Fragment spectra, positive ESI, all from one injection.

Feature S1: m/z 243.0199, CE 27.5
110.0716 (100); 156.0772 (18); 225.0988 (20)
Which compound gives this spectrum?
No annotation.

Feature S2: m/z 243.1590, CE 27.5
67.0551 (49) "C5H7+"; 81.0706 (58) "C6H9+"; 91.0549 (68) "C7H7+"; 95.0496 (100) "C6H7O+"; 105.0703 (52) "C8H9+";
133.1013 (73) "C10H13+"; 147.1170 (49) "C11H15+ loss of C2H8O4"; 151.1118 (47) "C10H15O+ loss of C3H8O3"; 175.1119 (48) "C12H15O+ loss of CH8O3"; 193.1224 (50) "C12H17O2+ loss of CH6O2"
Identity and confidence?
Likely formula C13H22O4 ([M+H]+, ion C13H23O4+). Estimated probability 0.76.

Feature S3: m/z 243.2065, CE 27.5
79.0550 (42) "C6H7+"; 81.0706 (59) "C6H9+"; 93.0704 (45) "C7H9+"; 95.0861 (46) "C7H11+"; 96.0814 (34) "C6H10N+";
107.0860 (40) "C8H11+"; 110.0969 (41) "C7H12N+"; 124.1124 (53) "C8H14N+"; 180.1747 (100) "C12H22N+ loss of CH5NO2"; 208.1697 (45) "C13H22NO+ loss of H2O + NH3"
Annotation?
Likely formula C13H23NO2 ([M+NH4]+, ion C13H27N2O2+). Estimated probability 0.73.
Candidates for C13H23NO2 [M+NH4]+, with the chance of each: 32% 12-cyanododecanoic acid, N#CCCCCCCCCCCCC(=O)O; 68% other

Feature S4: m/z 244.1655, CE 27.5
69.0707 (5) "C5H9+"; 87.0446 (9) "C4H7O2+"; 99.0809 (67) "C6H11O+"; 101.0602 (5) "C5H9O2+"; 146.0925 (100) "C5H12N3O2+ loss of C6H10O";
172.1079 (21) "C7H14N3O2+ loss of C4H8O"; 212.1395 (10) "C10H18N3O2+ loss of CH4O"; 244.1660 (53) "C11H22N3O3+ (precursor)"
Annotation?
Tentative composition C11H22N3O3+. Estimated probability 0.61.
Candidates for C11H21N3O3 [M+H]+, with the chance of each: 11% NC(N)=NCCCC(=O)OC1CCC(O)CC1 (in silico); 89% other

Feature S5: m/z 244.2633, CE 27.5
57.0708 (4) "C4H9+"; 58.0661 (10) "C3H8N+"; 62.0610 (3) "C2H8NO+"; 71.0863 (2) "C5H11+"; 72.0814 (2) "C4H10N+";
76.0765 (8) "C3H10NO+"; 85.1018 (1) "C6H13+"; 179.9785 (1); 226.2527 (3) "C15H32N+ loss of H2O"; 244.2633 (100) "C15H34NO+ (precursor)"
Annotation?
Likely formula C15H33NO ([M+H]+, ion C15H34NO+). Estimated probability 0.86.

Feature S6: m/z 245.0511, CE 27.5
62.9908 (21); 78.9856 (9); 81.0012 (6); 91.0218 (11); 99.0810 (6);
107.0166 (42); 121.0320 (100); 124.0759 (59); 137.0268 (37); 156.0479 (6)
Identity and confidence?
No annotation.

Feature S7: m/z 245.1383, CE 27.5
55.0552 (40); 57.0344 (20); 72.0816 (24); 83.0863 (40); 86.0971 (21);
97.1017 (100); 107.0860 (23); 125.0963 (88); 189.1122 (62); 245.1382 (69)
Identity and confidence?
Neutral losses: C6H10O5 to 83.0863. Fragments with one fitting formula: 125.0963 C8H13O+, 107.0860 C8H11+, 97.1017 C7H13+, 86.0971 C5H12N+, 83.0863 C6H11+. Possible markers: 86.0971 (leucine or isoleucine immonium).

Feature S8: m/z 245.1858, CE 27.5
69.0707 (6) "C5H9+"; 86.0971 (100) "C5H12N+"; 245.1859 (5) "C12H25N2O3+ (precursor)"
What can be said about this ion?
[M+H]+ of C12H24N2O3; a weak lead is H-Leu-Ile-OH, CCC(C)C(NC(=O)C(N)CC(C)C)C(=O)O or something close to it. Estimated probability 0.52.
Candidates for C12H24N2O3 [M+H]+, with the chance of each: 6% Isoleucylisoleucine, CCC(C)C(N)C(=O)NC(C(=O)O)C(C)CC; 5% Leucylleucine, CC(C)CC(N)C(=O)NC(CC(C)C)C(=O)O; 5% H-Leu-Ile-OH, CCC(C)C(NC(=O)C(N)CC(C)C)C(=O)O; 4% H-Ile-Leu-OH, CCC(C)C(N)C(=O)NC(CC(C)C)C(=O)O; 80% other

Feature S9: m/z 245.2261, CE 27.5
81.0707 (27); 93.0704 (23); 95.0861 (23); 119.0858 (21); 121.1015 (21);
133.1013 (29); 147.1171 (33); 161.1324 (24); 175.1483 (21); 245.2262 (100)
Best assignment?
Fragments with one fitting formula: 161.1324 C12H17+, 147.1171 C11H15+, 133.1013 C10H13+, 121.1015 C9H13+, 119.0858 C9H11+, 95.0861 C7H11+, 93.0704 C7H9+.

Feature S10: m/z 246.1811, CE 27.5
60.0566 (41); 67.0551 (7) "C5H7+"; 69.0707 (5) "C5H9+"; 109.1016 (21) "C8H13+"; 119.0858 (6) "C9H11+";
137.0962 (10) "C9H13O+"; 154.1227 (63) "C9H16NO+ loss of C2H8N2O2"; 172.1332 (99) "C9H18NO2+ loss of C2H6N2O"; 173.1172 (8) "C9H17O3+ loss of C2H7N3"; 214.1550 (100) "C10H20N3O2+ loss of CH4O"
Best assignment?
Likely formula C11H23N3O3 ([M+H]+, ion C11H24N3O3+). Estimated probability 0.86.

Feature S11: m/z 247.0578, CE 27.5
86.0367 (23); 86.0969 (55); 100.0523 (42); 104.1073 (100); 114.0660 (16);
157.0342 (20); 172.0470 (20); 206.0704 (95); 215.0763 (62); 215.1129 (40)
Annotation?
Fragments with one fitting formula: 114.0660 C4H8N3O+, 86.0969 C5H12N+. Possible markers: 86.0969 (leucine or isoleucine immonium).

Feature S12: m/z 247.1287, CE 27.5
56.0505 (100) "C3H6N+"; 57.0709 (16) "C4H9+"; 74.0245 (9) "C2H4NO2+"; 74.0608 (67) "C3H8NO+"; 102.0555 (49) "C4H8NO2+";
120.0657 (16) "C4H10NO3+"; 163.0815 (9); 212.0922 (14) "C10H14NO4+ loss of H2O + NH3"; 230.1023 (11) "C10H16NO5+ loss of NH3"; 247.1270 (39) "C10H19N2O5+ (precursor)"
Best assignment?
Likely formula C10H18N2O5 ([M+H]+, ion C10H19N2O5+). Estimated probability 0.84.

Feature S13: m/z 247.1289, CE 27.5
56.0504 (6) "C3H6N+"; 71.0500 (5) "C4H7O+"; 72.0453 (7) "C3H6NO+"; 86.0971 (24) "C5H12N+"; 88.0763 (10) "C4H10NO+";
96.0562 (6); 114.0666 (27); 126.0916 (100) "C7H12NO+"; 146.0927 (9); 215.1140 (23)
Which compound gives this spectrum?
Tentative composition C10H19N2O5+. This spectrum alone may not be enough to confirm it. Estimated probability 0.74.
Candidates for C10H18N2O5 [M+H]+, with the chance of each: 27% Val-Glu, CC(C)C(N)C(=O)NC(CCC(=O)O)C(=O)O; 4% gamma-glutamylvaline, CC(C)C(NC(=O)CCC(N)C(=O)O)C(=O)O; 69% other

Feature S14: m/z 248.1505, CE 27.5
71.0500 (33) "C4H7O+"; 81.0706 (4) "C6H9+"; 113.0965 (16) "C7H13O+"; 136.0618 (15) "C5H6N5+"; 216.1244 (89) "C11H14N5+ loss of CH4O";
248.1505 (100) "C12H18N5O+ (precursor)"
Which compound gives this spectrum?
Likely formula C12H17N5O ([M+H]+, ion C12H18N5O+). Estimated probability 0.76.
Candidates for C12H17N5O [M+H]+, with the chance of each: 13% N-(3-methoxycyclohexyl)-7H-purin-6-amine, COC1CCCC(Nc2ncnc3nc[nH]c23)C1; 8% N-(3-methoxy-2,2-dimethylcyclobutyl)-7H-purin-6-amine, COC1CC(Nc2ncnc3nc[nH]c23)C1(C)C; 79% other

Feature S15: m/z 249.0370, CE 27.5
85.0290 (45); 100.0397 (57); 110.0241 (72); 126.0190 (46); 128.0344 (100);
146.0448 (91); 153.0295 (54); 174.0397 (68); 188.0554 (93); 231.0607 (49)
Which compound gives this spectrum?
Fragments with one fitting formula: 153.0295 C6H5N2O3+, 128.0344 C5H6NO3+, 126.0190 C5H4NO3+, 110.0241 C5H4NO2+, 100.0397 C4H6NO2+, 85.0290 C4H5O2+.

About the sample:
Organism listed for the study: Astragalus membranaceus
MS platform: Q Exactive
Project: Reference metabolome of Astragalus membranaceus, several tissues, redundant spectra removed
